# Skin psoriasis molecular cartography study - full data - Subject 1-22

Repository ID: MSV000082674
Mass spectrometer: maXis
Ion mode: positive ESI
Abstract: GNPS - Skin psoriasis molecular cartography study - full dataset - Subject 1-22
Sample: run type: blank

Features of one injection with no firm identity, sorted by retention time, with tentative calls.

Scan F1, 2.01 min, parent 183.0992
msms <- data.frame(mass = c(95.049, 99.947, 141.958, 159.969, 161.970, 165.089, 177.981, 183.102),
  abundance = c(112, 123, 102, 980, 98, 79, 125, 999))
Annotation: Likely inorganic or metal-containing ion. This scan alone may not settle the call.

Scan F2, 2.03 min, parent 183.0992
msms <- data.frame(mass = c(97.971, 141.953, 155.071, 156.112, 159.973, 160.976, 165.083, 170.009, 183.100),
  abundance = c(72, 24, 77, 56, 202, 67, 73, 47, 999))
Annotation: Best ion formula, uncertain: C8H16NaO3+.

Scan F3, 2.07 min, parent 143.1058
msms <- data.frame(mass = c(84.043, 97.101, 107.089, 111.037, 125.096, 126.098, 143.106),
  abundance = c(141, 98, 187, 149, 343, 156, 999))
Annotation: Best ion formula, uncertain: C8H15O2+. This scan alone may not settle the call.

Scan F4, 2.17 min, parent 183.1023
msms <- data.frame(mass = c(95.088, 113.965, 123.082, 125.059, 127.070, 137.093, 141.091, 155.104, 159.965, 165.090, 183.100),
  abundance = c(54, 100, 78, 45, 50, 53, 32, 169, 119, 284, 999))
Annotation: Best ion formula, uncertain: C10H15O3+. This scan alone may not settle the call.

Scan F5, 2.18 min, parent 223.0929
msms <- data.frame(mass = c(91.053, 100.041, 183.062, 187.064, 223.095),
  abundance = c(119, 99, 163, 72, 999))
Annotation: Ion C10H16NaO4+, likely [M+Na]+ of C10H16O4; structure open.
Fragment ions: 183.062: C7H12NaO4+ loss of C3H4; 223.095: C10H16NaO4+ (precursor)
Possible structures for C10H16O4 [M+Na]+ (probability): Camphoric acid, CC1(C(=O)O)CCC(C(=O)O)C1(C)C 0.11; other 0.89

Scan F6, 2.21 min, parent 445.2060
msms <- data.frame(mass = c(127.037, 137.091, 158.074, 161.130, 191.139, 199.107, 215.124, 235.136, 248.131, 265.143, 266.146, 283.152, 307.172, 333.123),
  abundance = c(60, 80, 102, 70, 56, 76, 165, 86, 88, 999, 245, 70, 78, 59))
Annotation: Ion C21H33O10+, likely [M+H]+ of C21H32O10; structure open.
Fragment ions: 265.143: C15H21O4+; 283.152: C15H23O5+
Possible structures for C21H32O10 [M+H]+ (probability): dihydrophaseic acid 4-O-glucoside, CC(C=CC1(O)C2(C)COC1(C)CC(OC1OC(CO)C(O)C(O)C1O)C2)=CC(=O)O 0.14; CC1C(=O)CC23CC(=O)OC2(CC(O)C3C)C1(C)COC1OC(CO)C(O)C(O)C1O 0.06; CC1C2(O)OC34CCC(C)C3(CC(=O)OCC14C)C2OC1OC(CO)C(O)C(O)C1O 0.04; other 0.76

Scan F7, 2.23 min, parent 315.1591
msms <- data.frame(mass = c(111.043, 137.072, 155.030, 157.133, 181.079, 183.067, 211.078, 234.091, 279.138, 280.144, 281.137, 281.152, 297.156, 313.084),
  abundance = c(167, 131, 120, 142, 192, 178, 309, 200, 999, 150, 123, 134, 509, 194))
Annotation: Best ion formula, uncertain: C19H23O4+.

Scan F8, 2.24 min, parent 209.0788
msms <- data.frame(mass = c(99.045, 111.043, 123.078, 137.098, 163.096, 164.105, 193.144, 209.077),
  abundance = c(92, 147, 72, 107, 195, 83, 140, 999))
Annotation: Best ion formula, uncertain: C9H14NaO4+. This scan alone may not settle the call.

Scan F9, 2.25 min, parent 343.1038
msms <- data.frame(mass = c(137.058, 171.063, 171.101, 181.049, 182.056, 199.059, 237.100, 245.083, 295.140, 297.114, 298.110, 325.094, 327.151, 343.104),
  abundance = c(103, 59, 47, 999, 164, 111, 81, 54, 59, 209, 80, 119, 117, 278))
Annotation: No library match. Ranked ion formulas (unconfirmed): C16H15N4O5+ (score 0.31, explains 72%). Mass differences fit H2O to 325.094.

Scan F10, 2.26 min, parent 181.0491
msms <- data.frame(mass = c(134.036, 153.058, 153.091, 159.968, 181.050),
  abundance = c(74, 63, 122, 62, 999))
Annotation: Best ion formula, uncertain: C9H9O4+.

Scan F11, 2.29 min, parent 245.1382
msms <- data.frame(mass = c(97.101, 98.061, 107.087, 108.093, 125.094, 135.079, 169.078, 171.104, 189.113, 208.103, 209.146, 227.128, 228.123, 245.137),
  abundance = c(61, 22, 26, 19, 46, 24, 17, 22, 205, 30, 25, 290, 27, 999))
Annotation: Best ion formula, uncertain: C12H21O5+. Another ion of the same compound would help confirm this.
Fragment ions: 97.101: C7H13+; 135.079: C9H11O+; 189.113: C9H17O4+ loss of C3H4O; 227.128: C12H19O4+ loss of H2O; 245.137: C12H21O5+ (precursor)

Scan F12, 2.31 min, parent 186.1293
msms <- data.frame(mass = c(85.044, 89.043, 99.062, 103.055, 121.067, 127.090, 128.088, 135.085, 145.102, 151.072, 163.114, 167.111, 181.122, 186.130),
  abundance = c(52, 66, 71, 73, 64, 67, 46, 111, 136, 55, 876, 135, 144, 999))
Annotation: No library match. No formula scored well. By mass alone: 145.102 C11H13+, 103.055 C8H7+.

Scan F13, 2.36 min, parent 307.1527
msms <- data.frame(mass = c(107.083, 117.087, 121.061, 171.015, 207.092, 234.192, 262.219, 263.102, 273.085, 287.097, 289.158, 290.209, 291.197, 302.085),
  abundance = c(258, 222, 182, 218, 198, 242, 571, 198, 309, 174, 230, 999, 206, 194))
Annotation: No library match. No formula scored well.

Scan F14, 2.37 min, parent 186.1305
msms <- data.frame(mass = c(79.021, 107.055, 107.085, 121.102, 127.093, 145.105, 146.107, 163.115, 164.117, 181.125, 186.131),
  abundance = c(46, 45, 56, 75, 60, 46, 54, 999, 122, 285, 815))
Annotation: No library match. No formula scored well.

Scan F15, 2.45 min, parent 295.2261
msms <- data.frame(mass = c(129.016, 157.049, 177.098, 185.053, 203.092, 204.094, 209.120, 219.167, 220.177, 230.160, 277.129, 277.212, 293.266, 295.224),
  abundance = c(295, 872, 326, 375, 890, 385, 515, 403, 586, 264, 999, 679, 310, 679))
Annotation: Best ion formula, uncertain: C18H31O3+. Much of the strong signal is not assigned to this ion.
